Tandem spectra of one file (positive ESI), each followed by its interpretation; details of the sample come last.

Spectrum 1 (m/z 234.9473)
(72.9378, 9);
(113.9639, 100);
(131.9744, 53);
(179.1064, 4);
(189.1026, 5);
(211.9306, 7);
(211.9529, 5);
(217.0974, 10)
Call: Likely inorganic or metal-containing ion. Retention time: 1.2 min.

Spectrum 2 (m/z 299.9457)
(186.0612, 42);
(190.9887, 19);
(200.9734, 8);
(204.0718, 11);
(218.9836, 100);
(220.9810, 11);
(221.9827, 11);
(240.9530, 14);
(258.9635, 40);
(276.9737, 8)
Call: Likely inorganic or metal-containing ion. Retention time: 0.5 min.

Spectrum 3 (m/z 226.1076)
(71.0497, 100) (C4H7O+ (loss of C7H9NO3));
(73.0653, 37) (C4H9O+ (loss of C7H7NO3));
(103.0758, 32) (C5H11O2+ (loss of C6H5NO2));
(124.0395, 26) (C6H6NO2+ (loss of C5H10O2));
(164.0710, 19) (C9H10NO2+ (loss of C2H6O2));
(166.1230, 17);
(202.9211, 25);
(208.0975, 21) (C11H14NO3+ (loss of H2O));
(208.1337, 27);
(226.1038, 53)
Call: Ion C11H16NO4+, likely [M+H]+ of C11H15NO4; structure open. Retention time: 0.9 min.

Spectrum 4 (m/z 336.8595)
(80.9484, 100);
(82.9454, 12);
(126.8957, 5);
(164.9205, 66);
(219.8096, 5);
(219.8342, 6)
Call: Likely inorganic or metal-containing ion. Retention time: 0.7 min.

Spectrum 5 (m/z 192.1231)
(74.0607, 100) (C3H8NO+ (loss of C5H10O3));
(80.9481, 24);
(88.0760, 24) (C4H10NO+ (loss of C4H8O3));
(98.0604, 33) (C5H8NO+ (loss of C3H10O3));
(102.0551, 19) (C4H8NO2+ (loss of C4H10O2));
(118.0865, 81) (C5H12NO2+ (loss of C3H6O2));
(128.0193, 40);
(160.0967, 74) (C7H14NO3+ (loss of CH4O));
(174.1125, 18) (C8H16NO3+ (loss of H2O));
(192.1210, 39)
Call: Ion C8H18NO4+, likely [M+H]+ of C8H17NO4; structure open. Retention time: 0.7 min.

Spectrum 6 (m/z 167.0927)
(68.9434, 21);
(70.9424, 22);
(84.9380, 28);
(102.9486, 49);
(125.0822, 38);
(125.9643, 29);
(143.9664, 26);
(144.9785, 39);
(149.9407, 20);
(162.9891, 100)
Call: Best ion formula, uncertain: C7H11N4O+. The call may need more than this one scan. Much of the strong signal is not assigned to this ion. Retention time: 0.3 min.

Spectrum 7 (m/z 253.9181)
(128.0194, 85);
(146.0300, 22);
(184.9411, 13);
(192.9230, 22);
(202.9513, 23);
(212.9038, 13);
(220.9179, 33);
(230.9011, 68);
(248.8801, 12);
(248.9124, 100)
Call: Likely inorganic or metal-containing ion. Retention time: 0.5 min.

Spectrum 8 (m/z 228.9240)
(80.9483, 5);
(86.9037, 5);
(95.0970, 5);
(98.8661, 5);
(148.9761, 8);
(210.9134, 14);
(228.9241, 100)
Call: Likely inorganic or metal-containing ion. Retention time: 0.8 min.

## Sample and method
Source given for the study: environmental samples
Mass spectrometer: Q Exactive
Preparation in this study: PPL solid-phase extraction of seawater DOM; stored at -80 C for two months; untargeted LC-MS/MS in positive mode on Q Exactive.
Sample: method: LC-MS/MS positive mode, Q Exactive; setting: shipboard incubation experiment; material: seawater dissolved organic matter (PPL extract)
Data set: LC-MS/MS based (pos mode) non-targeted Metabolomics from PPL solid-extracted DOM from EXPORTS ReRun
